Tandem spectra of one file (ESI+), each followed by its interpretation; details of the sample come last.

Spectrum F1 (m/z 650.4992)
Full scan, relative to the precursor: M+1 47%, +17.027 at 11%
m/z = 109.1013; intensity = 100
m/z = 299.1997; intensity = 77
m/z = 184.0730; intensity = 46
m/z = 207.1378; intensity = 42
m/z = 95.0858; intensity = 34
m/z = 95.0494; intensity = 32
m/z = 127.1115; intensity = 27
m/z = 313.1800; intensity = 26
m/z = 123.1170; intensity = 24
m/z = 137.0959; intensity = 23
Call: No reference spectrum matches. Formula: undetermined. Low-mass fragments fit 123.1170 C9H15+, 109.1013 C8H13+, 95.0858 C7H11+, 95.0494 C6H7O+. Retention 334 s. Energy setting: 25.

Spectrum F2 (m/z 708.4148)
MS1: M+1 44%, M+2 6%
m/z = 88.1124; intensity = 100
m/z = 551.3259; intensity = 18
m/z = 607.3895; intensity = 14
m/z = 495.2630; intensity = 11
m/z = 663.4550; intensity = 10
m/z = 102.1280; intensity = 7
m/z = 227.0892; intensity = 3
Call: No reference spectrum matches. Formula: undetermined. Low-mass fragments fit 102.1280 C6H16N+, 88.1124 C5H14N+. Retention 319 s. Energy setting: 25.

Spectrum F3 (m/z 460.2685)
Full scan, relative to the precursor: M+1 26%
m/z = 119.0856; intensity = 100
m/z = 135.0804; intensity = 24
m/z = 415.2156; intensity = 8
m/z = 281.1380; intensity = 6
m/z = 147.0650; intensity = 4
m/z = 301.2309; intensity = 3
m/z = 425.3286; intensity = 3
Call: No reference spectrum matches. Candidate ion formulas, none certain: C26H38NO6+ 0.90. Assuming C26H38NO6+: fragments: 281.1380 C15H21O5+, 147.0650 C6H11O4+, 135.0804 C9H11O+, 119.0856 C9H11+. Retention 327 s. Energy setting: 25.

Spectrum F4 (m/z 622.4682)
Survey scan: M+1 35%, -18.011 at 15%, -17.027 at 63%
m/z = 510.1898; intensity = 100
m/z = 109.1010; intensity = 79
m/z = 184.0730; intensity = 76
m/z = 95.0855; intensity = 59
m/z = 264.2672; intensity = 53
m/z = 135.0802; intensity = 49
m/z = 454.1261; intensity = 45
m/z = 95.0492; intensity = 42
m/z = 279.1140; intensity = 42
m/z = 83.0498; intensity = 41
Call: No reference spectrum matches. Formula: undetermined. Low-mass fragments fit 109.1010 C8H13+, 95.0855 C7H11+, 95.0492 C6H7O+, 83.0498 C5H7O+. Retention 335 s. Energy setting: 25.

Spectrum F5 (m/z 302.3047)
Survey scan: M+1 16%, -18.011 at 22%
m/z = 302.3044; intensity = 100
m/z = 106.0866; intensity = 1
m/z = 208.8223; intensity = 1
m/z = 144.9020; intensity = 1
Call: The ion is C18H40NO2+. Retention 328 s. Energy setting: 25.

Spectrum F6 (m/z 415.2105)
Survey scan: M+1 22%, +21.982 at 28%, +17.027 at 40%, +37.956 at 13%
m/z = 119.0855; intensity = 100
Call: Ion formula probably C24H31O6+. (p = 0.66). Retention 327 s. Energy setting: 25.
Ranked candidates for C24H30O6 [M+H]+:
- CCc1ccc(C2OC3COC(c4ccc(CC)cc4)OC3C(C(O)CO)O2)cc1 (11%)
- Dimethyldibenzylidene sorbitol, Cc1ccc(C2OC3COC(c4ccc(C)c(C)c4)OC3C(C(O)CO)O2)cc1C (6%)
- not listed (83%)
Peak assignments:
- m/z 119.0855 C9H11+

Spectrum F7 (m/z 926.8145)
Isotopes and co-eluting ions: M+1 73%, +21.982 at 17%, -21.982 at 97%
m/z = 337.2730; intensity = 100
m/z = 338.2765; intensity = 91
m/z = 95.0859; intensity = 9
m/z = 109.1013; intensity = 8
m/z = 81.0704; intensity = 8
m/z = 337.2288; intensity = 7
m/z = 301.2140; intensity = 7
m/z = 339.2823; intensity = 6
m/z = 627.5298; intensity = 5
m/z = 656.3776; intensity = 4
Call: Likely formula C59H104O6 ([M+NH4]+, ion C59H108NO6+). Likely class: Glycerolipids. (p = 0.74). Retention 329 s. Energy setting: 25.
Peak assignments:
- m/z 337.2730 C21H37O3+
- m/z 109.1013 C8H13+
- m/z 95.0859 C7H11+
- m/z 81.0704 C6H9+

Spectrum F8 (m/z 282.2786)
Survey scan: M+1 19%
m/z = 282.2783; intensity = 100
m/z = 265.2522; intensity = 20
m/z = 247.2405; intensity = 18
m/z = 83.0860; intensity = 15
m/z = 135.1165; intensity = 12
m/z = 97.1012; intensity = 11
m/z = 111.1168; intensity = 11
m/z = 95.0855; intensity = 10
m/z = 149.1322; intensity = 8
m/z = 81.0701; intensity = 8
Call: Tentatively the lipid FA 18:1 amide (C18H35NO, [M+H]+). (p = 0.58). Retention 324 s. Energy setting: 25.
Peak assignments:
- m/z 282.2783 C18H36NO+ precursor
- m/z 265.2522 C18H33O+
- m/z 149.1322 C11H17+
- m/z 135.1165 C10H15+
- m/z 111.1168 C8H15+
- m/z 97.1012 C7H13+
- m/z 95.0855 C7H11+
- m/z 83.0860 C6H11+
- m/z 81.0701 C6H9+

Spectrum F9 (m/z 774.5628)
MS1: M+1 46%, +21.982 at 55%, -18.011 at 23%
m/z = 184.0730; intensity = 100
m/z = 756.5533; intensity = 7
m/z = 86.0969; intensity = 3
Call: Probably PC 34:2;O, C42H80NO9P, as [M+H]+. (p = 0.87). Retention 331 s. Energy setting: 25.
Peak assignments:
- m/z 756.5533 C42H79NO8P+
- m/z 184.0730 C5H15NO4P+

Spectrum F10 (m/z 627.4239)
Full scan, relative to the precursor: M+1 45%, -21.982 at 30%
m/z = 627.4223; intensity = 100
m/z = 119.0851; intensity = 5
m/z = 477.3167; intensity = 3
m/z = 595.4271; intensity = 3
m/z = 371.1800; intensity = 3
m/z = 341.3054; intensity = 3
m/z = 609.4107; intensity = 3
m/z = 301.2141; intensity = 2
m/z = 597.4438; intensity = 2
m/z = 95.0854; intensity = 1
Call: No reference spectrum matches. Formula: undetermined. Low-mass fragments fit 119.0851 C9H11+, 95.0854 C7H11+. Retention 328 s. Energy setting: 25.

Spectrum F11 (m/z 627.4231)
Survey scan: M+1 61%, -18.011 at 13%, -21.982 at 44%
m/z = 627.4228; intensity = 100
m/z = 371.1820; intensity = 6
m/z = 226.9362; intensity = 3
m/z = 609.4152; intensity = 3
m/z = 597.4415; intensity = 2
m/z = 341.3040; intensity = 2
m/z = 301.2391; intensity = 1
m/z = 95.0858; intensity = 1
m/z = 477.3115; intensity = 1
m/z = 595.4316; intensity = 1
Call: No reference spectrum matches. Formula: undetermined. Precursor loses H2O to 609.4152. Low-mass fragments fit 95.0858 C7H11+. Retention 335 s. Energy setting: 25.

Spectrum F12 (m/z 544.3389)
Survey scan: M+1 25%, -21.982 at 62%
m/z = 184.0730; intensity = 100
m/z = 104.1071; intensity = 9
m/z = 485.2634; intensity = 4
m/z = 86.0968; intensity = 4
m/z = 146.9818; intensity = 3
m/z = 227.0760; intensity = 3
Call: Probably LPC 20:4, C28H50NO7P, as [M+H]+. (p = 0.88). Retention 335 s. Energy setting: 25.
Peak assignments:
- m/z 184.0730 C5H15NO4P+
- m/z 104.1071 C5H14NO+

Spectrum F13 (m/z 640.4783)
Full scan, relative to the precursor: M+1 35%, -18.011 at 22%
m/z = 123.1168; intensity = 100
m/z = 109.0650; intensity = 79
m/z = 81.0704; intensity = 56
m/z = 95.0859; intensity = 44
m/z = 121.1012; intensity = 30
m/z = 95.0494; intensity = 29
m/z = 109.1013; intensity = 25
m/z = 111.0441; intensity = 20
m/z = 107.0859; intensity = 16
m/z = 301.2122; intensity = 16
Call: Likely formula C36H62O8 ([M+NH4]+, ion C36H66NO8+). (p = 0.82). Retention 322 s. Energy setting: 25.
Peak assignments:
- m/z 123.1168 C9H15+
- m/z 121.1012 C9H13+
- m/z 111.0441 C6H7O2+
- m/z 109.1013 C8H13+
- m/z 109.0650 C7H9O+
- m/z 107.0859 C8H11+
- m/z 95.0859 C7H11+
- m/z 95.0494 C6H7O+
- m/z 81.0704 C6H9+

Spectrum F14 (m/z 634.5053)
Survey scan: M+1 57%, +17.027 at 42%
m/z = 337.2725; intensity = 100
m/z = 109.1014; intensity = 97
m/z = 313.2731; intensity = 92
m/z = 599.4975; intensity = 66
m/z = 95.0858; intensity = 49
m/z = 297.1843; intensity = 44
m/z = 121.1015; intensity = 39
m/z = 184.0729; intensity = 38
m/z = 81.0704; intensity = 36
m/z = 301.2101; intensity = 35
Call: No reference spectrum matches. Formula: undetermined. Low-mass fragments fit 121.1015 C9H13+, 109.1014 C8H13+, 95.0858 C7H11+, 81.0704 C6H9+. Retention 332 s. Energy setting: 25.

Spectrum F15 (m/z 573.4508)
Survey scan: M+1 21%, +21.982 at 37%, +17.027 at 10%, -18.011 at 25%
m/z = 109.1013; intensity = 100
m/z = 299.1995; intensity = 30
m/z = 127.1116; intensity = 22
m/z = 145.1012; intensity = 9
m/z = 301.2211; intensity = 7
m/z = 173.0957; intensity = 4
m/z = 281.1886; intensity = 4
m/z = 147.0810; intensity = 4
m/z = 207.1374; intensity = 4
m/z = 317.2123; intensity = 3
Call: Ion formula probably C36H61O5+. (p = 0.67). Retention 331 s. Energy setting: 25.
Peak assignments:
- m/z 173.0957 C12H13O+
- m/z 145.1012 C11H13+
- m/z 127.1116 C8H15O+
- m/z 109.1013 C8H13+

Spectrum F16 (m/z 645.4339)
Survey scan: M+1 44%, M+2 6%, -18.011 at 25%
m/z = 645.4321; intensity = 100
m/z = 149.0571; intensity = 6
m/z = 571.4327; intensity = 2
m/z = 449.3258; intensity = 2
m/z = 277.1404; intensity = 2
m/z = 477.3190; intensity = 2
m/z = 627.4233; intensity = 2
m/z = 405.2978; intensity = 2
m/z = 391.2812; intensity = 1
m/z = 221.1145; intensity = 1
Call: Ion formula probably C36H62NaO8+. This ion alone may not settle the call. (p = 0.51). Retention 330 s. Energy setting: 25.
Peak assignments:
- m/z 645.4321 C36H62NaO8+ precursor
- m/z 627.4233 C36H60NaO7+
- m/z 571.4327 C34H60NaO5+
- m/z 477.3190 C26H46NaO6+
- m/z 405.2978 C23H42NaO4+
- m/z 391.2812 C22H40NaO4+
- m/z 277.1404 C14H22NaO4+
- m/z 221.1145 C11H18NaO3+
- m/z 149.0571 C7H10NaO2+

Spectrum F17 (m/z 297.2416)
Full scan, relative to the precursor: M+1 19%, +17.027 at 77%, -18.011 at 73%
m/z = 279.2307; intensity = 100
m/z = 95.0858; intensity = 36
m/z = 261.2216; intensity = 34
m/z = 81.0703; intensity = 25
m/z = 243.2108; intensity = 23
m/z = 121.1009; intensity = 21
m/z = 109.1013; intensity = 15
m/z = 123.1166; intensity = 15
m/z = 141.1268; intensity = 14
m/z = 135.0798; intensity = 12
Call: The ion is C18H33O3+. (p = 1.00). Retention 322 s. Energy setting: 25.
Peak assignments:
- m/z 261.2216 C18H29O+
- m/z 243.2108 C18H27+
- m/z 141.1268 C9H17O+
- m/z 135.0798 C9H11O+
- m/z 123.1166 C9H15+
- m/z 121.1009 C9H13+
- m/z 109.1013 C8H13+
- m/z 95.0858 C7H11+
- m/z 81.0703 C6H9+

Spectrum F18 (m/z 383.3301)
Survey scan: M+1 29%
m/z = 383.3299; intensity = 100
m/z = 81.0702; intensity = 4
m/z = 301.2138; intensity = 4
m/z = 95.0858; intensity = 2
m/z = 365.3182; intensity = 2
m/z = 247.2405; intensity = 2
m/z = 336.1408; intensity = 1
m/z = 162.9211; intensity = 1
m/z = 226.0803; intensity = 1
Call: The ion is C27H43O+. A better scan would help confirm this. Retention 319 s. Energy setting: 25.

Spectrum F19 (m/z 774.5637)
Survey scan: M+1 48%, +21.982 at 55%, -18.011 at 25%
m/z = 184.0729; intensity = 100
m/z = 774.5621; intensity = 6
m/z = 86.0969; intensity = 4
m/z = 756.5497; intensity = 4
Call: Probably PC 34:2;O, C42H80NO9P, as [M+H]+. (p = 0.86). Retention 318 s. Energy setting: 25.
Peak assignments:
- m/z 774.5621 C42H81NO9P+ precursor
- m/z 184.0729 C5H15NO4P+
- m/z 86.0969 C5H12N+

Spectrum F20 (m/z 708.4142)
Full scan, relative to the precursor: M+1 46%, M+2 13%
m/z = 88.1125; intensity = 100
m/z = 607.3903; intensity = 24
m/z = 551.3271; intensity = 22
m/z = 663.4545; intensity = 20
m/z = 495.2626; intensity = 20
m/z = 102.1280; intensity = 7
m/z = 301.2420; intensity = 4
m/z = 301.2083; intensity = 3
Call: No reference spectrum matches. Formula: undetermined. Low-mass fragments fit 102.1280 C6H16N+, 88.1125 C5H14N+. Retention 326 s. Energy setting: 25.

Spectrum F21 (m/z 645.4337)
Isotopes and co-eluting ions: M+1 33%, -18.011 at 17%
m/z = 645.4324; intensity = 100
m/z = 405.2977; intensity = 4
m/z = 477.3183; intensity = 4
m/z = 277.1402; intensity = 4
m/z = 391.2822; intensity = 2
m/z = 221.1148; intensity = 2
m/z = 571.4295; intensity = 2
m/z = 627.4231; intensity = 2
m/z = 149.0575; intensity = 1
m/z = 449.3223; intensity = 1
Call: Likely formula C36H62O8 ([M+Na]+, ion C36H62NaO8+). This ion alone may not settle the call. (p = 0.79). Retention 323 s. Energy setting: 25.
Peak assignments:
- m/z 645.4324 C36H62NaO8+ precursor
- m/z 627.4231 C36H60NaO7+
- m/z 477.3183 C26H46NaO6+
- m/z 405.2977 C23H42NaO4+
- m/z 391.2822 C22H40NaO4+
- m/z 221.1148 C11H18NaO3+
- m/z 149.0575 C7H10NaO2+

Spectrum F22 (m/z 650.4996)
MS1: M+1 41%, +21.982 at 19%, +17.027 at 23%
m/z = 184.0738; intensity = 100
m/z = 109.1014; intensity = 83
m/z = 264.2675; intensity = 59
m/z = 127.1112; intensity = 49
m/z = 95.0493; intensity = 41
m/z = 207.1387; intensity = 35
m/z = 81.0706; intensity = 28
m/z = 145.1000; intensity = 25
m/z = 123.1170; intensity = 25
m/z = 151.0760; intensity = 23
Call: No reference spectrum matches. Formula: undetermined. Low-mass fragments fit 151.0760 C9H11O2+, 123.1170 C9H15+, 109.1014 C8H13+, 95.0493 C6H7O+, 81.0706 C6H9+. Retention 321 s. Energy setting: 25.

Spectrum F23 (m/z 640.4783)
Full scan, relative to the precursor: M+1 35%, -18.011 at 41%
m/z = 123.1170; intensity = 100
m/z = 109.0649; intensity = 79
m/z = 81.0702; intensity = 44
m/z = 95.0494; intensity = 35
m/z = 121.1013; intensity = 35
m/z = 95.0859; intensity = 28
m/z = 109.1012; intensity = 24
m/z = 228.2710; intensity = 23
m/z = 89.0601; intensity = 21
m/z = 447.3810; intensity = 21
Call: Likely formula C36H62O8 ([M+NH4]+, ion C36H66NO8+). A better scan would help confirm this. (p = 0.79). Retention 329 s. Energy setting: 25.
Peak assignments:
- m/z 123.1170 C9H15+
- m/z 121.1013 C9H13+
- m/z 109.1012 C8H13+
- m/z 109.0649 C7H9O+
- m/z 95.0859 C7H11+
- m/z 95.0494 C6H7O+
- m/z 81.0702 C6H9+

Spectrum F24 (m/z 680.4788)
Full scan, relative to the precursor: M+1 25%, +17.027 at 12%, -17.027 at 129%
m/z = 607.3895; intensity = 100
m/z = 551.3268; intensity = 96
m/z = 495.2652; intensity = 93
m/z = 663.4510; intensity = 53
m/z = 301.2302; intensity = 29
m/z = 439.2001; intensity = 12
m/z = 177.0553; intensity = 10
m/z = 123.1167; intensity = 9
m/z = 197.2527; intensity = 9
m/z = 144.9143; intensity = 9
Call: Likely Tris(2,4-di-tert-butylphenyl)phosphate, CC(C)(C)c1ccc(OP(=O)(Oc2ccc(C(C)(C)C)cc2C(C)(C)C)Oc2ccc(C(C)(C)C)cc2C(C)(C)C)c(C(C)(C)C)c1 or a close isomer (C42H63O4P, [M+NH4]+). Likely class: Organic phosphoric acids and derivatives. (p = 0.74). Retention 337 s. Energy setting: 25.
Ranked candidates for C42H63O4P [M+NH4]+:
- Tris(2,4-di-tert-butylphenyl)phosphate, CC(C)(C)c1ccc(OP(=O)(Oc2ccc(C(C)(C)C)cc2C(C)(C)C)Oc2ccc(C(C)(C)C)cc2C(C)(C)C)c(C(C)(C)C)c1 (35%)
- tris(3,5-ditert-butylphenyl) phosphate, CC(C)(C)c1cc(OP(=O)(Oc2cc(C(C)(C)C)cc(C(C)(C)C)c2)Oc2cc(C(C)(C)C)cc(C(C)(C)C)c2)cc(C(C)(C)C)c1 (4%)
- not listed (61%)
Peak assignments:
- m/z 607.3895 C38H56O4P+
- m/z 495.2652 C30H40O4P+
- m/z 123.1167 C9H15+

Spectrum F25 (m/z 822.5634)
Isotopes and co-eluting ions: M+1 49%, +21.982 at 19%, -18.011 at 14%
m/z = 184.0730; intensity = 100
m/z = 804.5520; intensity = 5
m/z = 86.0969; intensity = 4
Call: Probably PC 38:6;O, C46H80NO9P, as [M+H]+. (p = 0.88). Retention 323 s. Energy setting: 25.
Peak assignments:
- m/z 804.5520 C46H79NO8P+
- m/z 184.0730 C5H15NO4P+
- m/z 86.0969 C5H12N+

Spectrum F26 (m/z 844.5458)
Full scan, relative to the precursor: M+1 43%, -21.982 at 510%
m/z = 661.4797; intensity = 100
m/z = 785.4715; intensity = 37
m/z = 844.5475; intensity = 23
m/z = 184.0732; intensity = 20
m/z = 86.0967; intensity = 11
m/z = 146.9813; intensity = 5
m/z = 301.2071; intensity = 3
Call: Probably PC 38:6;O, C46H80NO9P, as [M+Na]+. (p = 0.80). Retention 325 s. Energy setting: 25.
Peak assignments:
- m/z 844.5475 C46H80NNaO9P+ precursor
- m/z 785.4715 C43H71NaO9P+
- m/z 146.9813 C2H5NaO4P+
- m/z 86.0967 C5H12N+

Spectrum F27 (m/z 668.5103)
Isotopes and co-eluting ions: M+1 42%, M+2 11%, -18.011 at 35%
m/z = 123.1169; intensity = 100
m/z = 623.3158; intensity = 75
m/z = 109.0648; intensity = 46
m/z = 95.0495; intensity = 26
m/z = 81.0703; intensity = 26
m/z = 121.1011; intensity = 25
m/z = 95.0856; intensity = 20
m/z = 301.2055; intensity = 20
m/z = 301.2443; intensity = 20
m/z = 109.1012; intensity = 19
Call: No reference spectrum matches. Formula: undetermined. Low-mass fragments fit 123.1169 C9H15+, 121.1011 C9H13+, 109.1012 C8H13+, 95.0856 C7H11+, 95.0495 C6H7O+, 81.0703 C6H9+. Retention 321 s. Energy setting: 25.

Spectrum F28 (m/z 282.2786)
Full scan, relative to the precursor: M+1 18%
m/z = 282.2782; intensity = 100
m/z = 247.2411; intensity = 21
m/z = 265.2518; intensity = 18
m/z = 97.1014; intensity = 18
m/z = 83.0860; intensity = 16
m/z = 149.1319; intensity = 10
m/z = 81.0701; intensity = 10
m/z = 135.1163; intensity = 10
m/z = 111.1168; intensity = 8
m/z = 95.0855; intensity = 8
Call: The ion is C18H36NO+. Likely class: Fatty Acyls. (p = 1.00). Retention 331 s. Energy setting: 25.
Peak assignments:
- m/z 282.2782 C18H36NO+ precursor
- m/z 149.1319 C11H17+
- m/z 135.1163 C10H15+
- m/z 111.1168 C8H15+
- m/z 97.1014 C7H13+
- m/z 95.0855 C7H11+
- m/z 83.0860 C6H11+
- m/z 81.0701 C6H9+

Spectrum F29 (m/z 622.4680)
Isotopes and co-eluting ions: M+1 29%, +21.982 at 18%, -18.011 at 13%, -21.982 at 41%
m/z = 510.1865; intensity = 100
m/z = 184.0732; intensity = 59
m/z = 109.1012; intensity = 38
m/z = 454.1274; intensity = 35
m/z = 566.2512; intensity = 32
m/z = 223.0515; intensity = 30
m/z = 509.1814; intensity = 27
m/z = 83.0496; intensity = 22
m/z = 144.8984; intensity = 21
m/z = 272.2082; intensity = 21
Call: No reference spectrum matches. Formula: undetermined. Low-mass fragments fit 109.1012 C8H13+, 83.0496 C5H7O+. Retention 327 s. Energy setting: 25.

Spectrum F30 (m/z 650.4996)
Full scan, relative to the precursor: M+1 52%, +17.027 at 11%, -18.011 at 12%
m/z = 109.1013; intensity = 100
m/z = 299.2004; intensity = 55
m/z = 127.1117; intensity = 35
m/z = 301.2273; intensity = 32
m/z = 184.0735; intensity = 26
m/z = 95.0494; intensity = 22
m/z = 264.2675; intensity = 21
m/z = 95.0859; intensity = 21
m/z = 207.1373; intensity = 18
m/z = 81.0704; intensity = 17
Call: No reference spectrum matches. Formula: undetermined. Low-mass fragments fit 109.1013 C8H13+, 95.0859 C7H11+, 95.0494 C6H7O+, 81.0704 C6H9+. Retention 328 s. Energy setting: 25.

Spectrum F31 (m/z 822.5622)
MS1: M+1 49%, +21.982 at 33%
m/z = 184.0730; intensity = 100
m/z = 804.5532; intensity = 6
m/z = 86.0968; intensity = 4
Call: Probably PC 38:6;O, C46H80NO9P, as [M+H]+. (p = 0.88). Retention 337 s. Energy setting: 25.
Peak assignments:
- m/z 804.5532 C46H79NO8P+
- m/z 184.0730 C5H15NO4P+
- m/z 86.0968 C5H12N+

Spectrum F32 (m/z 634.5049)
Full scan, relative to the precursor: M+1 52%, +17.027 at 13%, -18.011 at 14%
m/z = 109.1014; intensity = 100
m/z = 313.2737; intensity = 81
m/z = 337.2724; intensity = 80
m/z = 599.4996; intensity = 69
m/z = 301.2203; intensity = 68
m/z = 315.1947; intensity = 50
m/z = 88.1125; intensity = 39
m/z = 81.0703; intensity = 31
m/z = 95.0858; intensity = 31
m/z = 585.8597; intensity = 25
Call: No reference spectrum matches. Formula: undetermined. Low-mass fragments fit 109.1014 C8H13+, 95.0858 C7H11+, 88.1125 C5H14N+, 81.0703 C6H9+. Retention 324 s. Energy setting: 25.

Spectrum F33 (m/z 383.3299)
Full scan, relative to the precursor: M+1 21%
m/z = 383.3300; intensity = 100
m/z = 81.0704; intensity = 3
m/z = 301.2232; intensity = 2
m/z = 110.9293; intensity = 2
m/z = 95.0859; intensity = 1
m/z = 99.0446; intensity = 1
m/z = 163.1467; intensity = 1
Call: The ion is C27H43O+. A better scan would help confirm this. Retention 328 s. Energy setting: 25.

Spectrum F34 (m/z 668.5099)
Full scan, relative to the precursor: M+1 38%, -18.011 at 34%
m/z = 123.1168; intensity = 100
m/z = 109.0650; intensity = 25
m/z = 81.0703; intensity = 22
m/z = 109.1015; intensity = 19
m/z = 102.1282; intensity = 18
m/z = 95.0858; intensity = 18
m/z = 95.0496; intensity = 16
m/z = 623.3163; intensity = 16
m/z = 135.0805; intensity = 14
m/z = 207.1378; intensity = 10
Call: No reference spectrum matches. Candidate ion formulas, none certain: C38H70NO8+ 0.60. Top candidate: [M+H]+ of C38H69NO8. Assuming C38H70NO8+: fragments: 207.1378 C13H19O2+, 135.0805 C9H11O+, 123.1168 C9H15+, 109.1015 C8H13+, 109.0650 C7H9O+, 102.1282 C6H16N+, 95.0858 C7H11+, 95.0496 C6H7O+, 81.0703 C6H9+. Retention 328 s. Energy setting: 25.

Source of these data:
Organism or sample type: Mus musculus
Instrument: Thermo Q Exactive Plus Orbitrap
Sample: method: positive mode, reversed phase C18; genotype: wild type; material: liver; time: 3 h NAC; treatment: 24 h fasting then N-acetylcysteine; chromatography: Reversed phase; ACQUITY UPLC CSH C18 (100 x 2.1mm,1.7um)
Project: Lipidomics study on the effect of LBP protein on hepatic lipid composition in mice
